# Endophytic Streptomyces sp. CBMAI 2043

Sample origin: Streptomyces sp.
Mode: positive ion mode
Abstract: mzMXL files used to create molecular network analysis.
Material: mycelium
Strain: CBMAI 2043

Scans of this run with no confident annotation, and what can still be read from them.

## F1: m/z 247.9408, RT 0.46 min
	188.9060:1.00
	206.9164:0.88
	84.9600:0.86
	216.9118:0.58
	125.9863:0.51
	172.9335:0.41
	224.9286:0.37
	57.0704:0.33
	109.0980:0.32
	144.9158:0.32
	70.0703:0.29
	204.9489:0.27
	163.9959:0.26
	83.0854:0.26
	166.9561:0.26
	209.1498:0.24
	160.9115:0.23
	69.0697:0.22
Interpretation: Ion formula probably C9H5Cl3NO+. Some main peaks are unassigned, so the spectrum may be mixed.

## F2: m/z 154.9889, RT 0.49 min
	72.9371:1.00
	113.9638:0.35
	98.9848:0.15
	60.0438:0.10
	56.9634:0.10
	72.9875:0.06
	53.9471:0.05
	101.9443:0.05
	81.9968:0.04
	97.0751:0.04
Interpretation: Reads as inorganic or metal-containing ion. Estimated probability 0.80.

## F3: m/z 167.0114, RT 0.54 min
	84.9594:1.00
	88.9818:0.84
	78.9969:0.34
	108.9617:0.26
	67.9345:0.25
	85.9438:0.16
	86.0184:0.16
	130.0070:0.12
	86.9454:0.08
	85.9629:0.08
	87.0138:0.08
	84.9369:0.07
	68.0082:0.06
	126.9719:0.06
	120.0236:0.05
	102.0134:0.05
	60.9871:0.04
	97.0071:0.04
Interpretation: Reads as inorganic or metal-containing ion. Estimated probability 0.80.
